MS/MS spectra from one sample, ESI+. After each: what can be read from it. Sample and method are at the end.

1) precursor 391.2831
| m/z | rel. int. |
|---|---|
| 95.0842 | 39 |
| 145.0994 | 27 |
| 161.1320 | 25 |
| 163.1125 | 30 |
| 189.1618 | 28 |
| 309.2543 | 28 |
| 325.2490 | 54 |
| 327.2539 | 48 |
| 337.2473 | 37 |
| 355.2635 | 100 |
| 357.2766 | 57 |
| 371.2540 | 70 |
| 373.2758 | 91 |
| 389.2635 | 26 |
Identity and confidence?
C24H39O4+; most likely C24H38O4 as [M+H]+. No structure assigned. RT 6.0 min.

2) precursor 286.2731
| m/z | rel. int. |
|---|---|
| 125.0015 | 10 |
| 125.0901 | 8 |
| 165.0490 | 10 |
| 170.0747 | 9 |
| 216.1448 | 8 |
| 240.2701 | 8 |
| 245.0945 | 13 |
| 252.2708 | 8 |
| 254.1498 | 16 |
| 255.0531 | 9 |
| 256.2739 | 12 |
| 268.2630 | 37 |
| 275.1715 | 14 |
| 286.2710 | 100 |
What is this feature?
Ion formula C17H36NO2+; adduct and structure open. RT 6.5 min.

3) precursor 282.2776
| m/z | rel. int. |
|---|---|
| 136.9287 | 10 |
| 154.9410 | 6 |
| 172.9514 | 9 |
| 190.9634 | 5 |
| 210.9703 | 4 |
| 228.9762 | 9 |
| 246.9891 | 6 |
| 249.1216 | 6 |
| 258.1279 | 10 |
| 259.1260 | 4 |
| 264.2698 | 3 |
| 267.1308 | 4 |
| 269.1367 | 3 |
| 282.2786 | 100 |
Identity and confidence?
Tentative composition C18H36NO+. This scan alone may not settle the call. RT 6.6 min.

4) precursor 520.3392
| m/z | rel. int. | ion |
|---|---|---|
| 86.0958 | 2 |  |
| 121.1015 | 2 |  |
| 124.9976 | 5 |  |
| 184.0728 | 100 | C5H15NO4P+ |
| 185.0759 | 6 |  |
| 337.2794 | 3 |  |
| 520.3382 | 47 | precursor |
Annotation?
C26H51NO7P+; most likely C26H50NO7P as [M+H]+. No structure assigned. This scan alone may not settle the call. RT 6.8 min.

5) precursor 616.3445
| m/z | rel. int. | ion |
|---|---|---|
| 127.0394 | 4 | C6H7O3+ |
| 142.0266 | 4 | C2H9NO4P+ |
| 205.1665 | 4 |  |
| 207.0019 | 7 |  |
| 243.0265 | 9 |  |
| 282.2758 | 4 | C18H36NO+ |
| 286.0671 | 89 | C8H17NO8P+ |
| 287.0696 | 5 |  |
| 302.3019 | 5 | C18H40NO2+ |
| 313.2719 | 7 | C19H37O3+ |
| 598.3352 | 7 | C27H53NO11P+ loss of H2O |
| 613.3892 | 5 |  |
| 614.3419 | 6 |  |
| 616.3466 | 100 | precursor |
What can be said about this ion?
C27H55NO12P+; most likely C27H54NO12P as [M+H]+. No structure assigned. RT 6.9 min.

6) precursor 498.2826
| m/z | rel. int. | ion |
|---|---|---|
| 88.0389 | 13 | C3H6NO2+ |
| 106.0503 | 15 | C3H8NO3+ |
| 155.0110 | 8 |  |
| 173.0195 | 6 | C3H10O6P+ |
| 184.0731 | 15 | C5H15NO4P+ |
| 239.2353 | 5 | C16H31O+ |
| 313.2718 | 100 | C19H37O3+ |
| 314.2750 | 21 |  |
| 326.2687 | 8 | C19H36NO3+ |
| 393.2410 | 14 | C19H38O6P+ |
| 480.2735 | 18 |  |
| 495.3750 | 5 |  |
| 496.3451 | 10 |  |
| 498.2829 | 35 | precursor |
Identity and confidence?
A weak lead: LPS 16:0, C22H44NO9P, [M+H]+. RT 7.1 min.

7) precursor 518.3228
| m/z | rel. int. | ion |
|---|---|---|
| 86.0968 | 6 | C5H12N+ |
| 104.1068 | 30 | C5H14NO+ |
| 146.9817 | 9 | C2H5NaO4P+ |
| 184.0728 | 3 |  |
| 313.2744 | 9 |  |
| 459.1938 | 3 |  |
| 459.2480 | 54 | C21H41NaO7P+ loss of C3H9N |
| 460.2515 | 9 |  |
| 479.3127 | 8 | C24H48O7P+ loss of H2NNa |
| 495.8148 | 3 |  |
| 515.3173 | 20 |  |
| 515.8148 | 14 |  |
| 516.3169 | 4 |  |
| 518.3200 | 100 | precursor |
Which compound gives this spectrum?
Likely the lipid LPC 16:0 (C24H50NO7P, [M+Na]+). RT 7.3 min.

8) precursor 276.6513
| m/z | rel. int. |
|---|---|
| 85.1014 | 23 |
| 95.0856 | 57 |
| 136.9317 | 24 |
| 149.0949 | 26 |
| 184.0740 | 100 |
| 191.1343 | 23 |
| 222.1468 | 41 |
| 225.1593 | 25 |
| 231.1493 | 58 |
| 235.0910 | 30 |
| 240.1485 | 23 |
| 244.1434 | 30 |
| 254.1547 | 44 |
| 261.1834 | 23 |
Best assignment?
No formula scored well. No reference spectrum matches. RT 7.3 min.

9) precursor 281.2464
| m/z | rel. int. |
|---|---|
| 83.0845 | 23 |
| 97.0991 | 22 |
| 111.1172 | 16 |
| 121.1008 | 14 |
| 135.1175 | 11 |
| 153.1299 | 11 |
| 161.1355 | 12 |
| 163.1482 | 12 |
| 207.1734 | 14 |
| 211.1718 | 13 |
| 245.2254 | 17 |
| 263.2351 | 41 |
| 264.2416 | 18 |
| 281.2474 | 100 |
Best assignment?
Likely the lipid FA 18:2 (C18H32O2, [M+H]+). RT 7.4 min.

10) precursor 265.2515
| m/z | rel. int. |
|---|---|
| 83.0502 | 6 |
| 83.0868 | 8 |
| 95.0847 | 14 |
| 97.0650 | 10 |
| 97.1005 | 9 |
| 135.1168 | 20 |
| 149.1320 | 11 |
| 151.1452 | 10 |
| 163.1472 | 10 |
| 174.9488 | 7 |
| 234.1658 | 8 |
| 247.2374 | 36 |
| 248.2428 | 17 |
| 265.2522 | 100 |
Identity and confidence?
Ion formula C18H33O+; adduct and structure open. RT 8.2 min.

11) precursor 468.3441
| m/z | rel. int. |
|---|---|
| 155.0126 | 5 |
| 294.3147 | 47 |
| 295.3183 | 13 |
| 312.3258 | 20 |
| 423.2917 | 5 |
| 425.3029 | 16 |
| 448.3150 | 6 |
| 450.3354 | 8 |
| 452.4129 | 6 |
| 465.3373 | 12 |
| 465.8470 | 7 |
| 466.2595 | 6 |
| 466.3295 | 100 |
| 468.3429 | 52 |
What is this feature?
Ion formula C23H51NO6P+; adduct and structure open. RT 8.3 min.

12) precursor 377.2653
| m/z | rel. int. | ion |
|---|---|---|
| 123.0437 | 100 | C7H7O2+ |
| 124.0479 | 3 |  |
| 137.0590 | 8 | C8H9O2+ |
| 151.0735 | 5 | C9H11O2+ |
| 305.2074 | 2 |  |
| 315.2336 | 3 |  |
| 317.1805 | 4 |  |
| 333.2427 | 48 | C21H33O3+ loss of C2H4O |
| 334.2418 | 7 |  |
| 335.1887 | 3 |  |
| 355.1406 | 2 |  |
| 361.3050 | 15 |  |
| 362.3165 | 4 |  |
| 377.2646 | 63 | precursor |
Annotation?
Tentative composition C23H37O4+. This scan alone may not settle the call. RT 8.9 min.

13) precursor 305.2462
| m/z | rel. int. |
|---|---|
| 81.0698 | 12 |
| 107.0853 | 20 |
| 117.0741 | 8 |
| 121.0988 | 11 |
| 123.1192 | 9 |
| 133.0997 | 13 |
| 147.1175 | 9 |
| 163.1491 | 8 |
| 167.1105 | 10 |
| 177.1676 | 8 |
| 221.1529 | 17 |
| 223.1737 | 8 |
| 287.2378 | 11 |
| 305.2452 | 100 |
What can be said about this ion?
Ion formula C20H33O2+; adduct and structure open. RT 9.5 min.

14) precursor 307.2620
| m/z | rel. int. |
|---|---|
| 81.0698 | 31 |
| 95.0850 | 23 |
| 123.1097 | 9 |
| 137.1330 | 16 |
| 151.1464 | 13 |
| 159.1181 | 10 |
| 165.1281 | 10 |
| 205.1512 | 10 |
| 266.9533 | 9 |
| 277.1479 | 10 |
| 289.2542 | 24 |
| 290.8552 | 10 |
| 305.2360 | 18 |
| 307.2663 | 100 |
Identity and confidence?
Small ions: 137.1330 C10H17+, 95.0850 C7H11+, 81.0698 C6H9+. No formula scored well. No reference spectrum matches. RT 9.9 min.

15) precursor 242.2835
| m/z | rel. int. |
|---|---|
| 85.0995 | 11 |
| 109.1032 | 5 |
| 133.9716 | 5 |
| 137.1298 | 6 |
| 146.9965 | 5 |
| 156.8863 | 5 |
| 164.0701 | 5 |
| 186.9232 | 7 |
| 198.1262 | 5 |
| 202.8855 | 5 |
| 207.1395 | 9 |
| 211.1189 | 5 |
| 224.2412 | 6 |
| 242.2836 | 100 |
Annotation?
Ion formula C16H36N+; adduct and structure open. RT 9.9 min.

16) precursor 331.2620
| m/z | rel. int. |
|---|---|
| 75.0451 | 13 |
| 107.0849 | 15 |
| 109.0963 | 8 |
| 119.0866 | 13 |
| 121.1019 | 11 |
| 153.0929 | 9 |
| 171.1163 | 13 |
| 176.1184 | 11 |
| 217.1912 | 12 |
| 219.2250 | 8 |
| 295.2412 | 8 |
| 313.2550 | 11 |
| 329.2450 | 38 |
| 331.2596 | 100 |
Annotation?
Ion formula C22H35O2+; adduct and structure open. RT 9.9 min.

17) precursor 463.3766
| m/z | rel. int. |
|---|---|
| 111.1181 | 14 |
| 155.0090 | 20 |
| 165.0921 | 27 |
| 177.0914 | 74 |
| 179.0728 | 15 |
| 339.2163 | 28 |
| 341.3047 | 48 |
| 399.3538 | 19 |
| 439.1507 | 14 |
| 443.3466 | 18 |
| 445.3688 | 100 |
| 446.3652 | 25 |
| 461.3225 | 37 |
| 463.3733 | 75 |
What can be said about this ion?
Ion formula C29H51O4+; adduct and structure open. RT 10.4 min.

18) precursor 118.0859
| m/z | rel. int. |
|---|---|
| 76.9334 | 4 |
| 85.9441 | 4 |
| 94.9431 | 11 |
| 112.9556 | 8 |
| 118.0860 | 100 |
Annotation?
Ion formula C5H12NO2+; adduct and structure open. RT 10.4 min.

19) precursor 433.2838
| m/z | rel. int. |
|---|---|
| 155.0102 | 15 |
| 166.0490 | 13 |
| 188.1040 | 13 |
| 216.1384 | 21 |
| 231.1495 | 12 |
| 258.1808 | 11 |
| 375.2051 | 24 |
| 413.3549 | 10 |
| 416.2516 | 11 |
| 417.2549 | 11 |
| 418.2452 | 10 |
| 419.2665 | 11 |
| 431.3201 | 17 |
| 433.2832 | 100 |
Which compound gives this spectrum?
Tentative composition C28H37N2O2+. This scan alone may not settle the call. RT 10.7 min.

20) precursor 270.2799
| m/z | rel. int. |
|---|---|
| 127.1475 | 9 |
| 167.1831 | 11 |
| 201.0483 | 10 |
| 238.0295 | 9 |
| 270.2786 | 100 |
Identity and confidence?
Tentative composition C17H36NO+. This scan alone may not settle the call. RT 10.9 min.

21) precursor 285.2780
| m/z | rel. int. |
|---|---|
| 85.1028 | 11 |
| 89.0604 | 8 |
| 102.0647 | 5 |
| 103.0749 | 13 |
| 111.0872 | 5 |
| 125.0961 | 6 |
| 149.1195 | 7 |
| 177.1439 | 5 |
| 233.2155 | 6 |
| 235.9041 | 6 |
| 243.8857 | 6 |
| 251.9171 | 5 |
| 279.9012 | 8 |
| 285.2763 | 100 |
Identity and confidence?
Tentative composition C18H37O2+. RT 11.0 min.

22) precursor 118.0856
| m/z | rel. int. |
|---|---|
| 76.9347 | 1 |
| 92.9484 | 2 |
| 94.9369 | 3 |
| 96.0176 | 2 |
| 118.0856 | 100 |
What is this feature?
Tentative composition C5H12NO2+. RT 11.1 min.

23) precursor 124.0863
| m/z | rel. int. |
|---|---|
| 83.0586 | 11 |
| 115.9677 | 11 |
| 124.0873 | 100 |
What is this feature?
Tentative composition C6H10N3+. This scan alone may not settle the call. RT 11.2 min.

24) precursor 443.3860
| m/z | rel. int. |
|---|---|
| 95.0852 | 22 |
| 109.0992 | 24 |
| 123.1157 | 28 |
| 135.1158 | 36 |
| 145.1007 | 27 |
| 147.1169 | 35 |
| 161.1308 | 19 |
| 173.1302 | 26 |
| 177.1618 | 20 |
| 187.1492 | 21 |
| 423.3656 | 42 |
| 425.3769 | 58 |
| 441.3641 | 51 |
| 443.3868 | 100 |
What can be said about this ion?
C30H51O2+; most likely C30H50O2 as [M+H]+. No structure assigned. RT 11.2 min.

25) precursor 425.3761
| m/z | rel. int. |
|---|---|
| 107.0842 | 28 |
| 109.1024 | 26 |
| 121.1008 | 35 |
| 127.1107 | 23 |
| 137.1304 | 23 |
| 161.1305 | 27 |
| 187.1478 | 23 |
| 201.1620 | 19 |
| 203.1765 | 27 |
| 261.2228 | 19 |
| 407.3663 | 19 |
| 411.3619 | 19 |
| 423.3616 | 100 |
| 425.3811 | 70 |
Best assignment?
Neutral losses: H2O to 407.3663. Ranked ion formulas (unconfirmed): C30H49O+ (50% of fragment height). Assuming C30H49O+: fragments: 411.3619 C29H47O+, 407.3663 C30H47+, 201.1620 C15H21+, 187.1478 C14H19+, 127.1107 C8H15O+, 121.1008 C9H13+, 107.0842 C8H11+. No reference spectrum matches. RT 11.2 min.

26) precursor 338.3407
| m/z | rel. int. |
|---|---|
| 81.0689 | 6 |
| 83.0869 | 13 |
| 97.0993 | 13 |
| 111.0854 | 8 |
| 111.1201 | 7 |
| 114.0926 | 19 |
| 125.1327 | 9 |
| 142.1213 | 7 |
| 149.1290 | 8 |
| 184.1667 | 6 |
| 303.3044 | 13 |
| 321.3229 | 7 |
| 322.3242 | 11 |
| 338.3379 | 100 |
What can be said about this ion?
Ion formula C22H44NO+; adduct and structure open. RT 11.3 min.

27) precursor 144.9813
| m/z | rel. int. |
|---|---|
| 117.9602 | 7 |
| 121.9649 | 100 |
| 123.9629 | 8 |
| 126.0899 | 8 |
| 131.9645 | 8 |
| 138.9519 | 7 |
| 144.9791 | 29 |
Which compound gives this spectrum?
Reads as inorganic or metal-containing ion. RT 11.6 min.

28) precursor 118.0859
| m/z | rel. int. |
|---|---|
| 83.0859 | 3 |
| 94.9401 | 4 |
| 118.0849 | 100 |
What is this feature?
Tentative composition C5H12NO2+. This scan alone may not settle the call. RT 11.6 min.

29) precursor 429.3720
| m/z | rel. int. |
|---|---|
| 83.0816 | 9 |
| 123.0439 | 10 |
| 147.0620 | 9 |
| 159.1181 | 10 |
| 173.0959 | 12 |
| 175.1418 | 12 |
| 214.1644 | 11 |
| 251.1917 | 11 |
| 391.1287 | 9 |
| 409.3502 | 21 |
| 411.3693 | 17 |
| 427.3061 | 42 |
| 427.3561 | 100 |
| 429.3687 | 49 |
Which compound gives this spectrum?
Tentative composition C29H49O2+. RT 11.7 min.

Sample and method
Organism or sample type: Mus musculus
MS platform: Bruker impact HD (Q-TOF)
Preparation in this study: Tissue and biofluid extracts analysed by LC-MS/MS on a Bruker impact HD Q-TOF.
Time: embryonic day 17.5
Material: feces
Treatment: saline (vehicle control)
Project: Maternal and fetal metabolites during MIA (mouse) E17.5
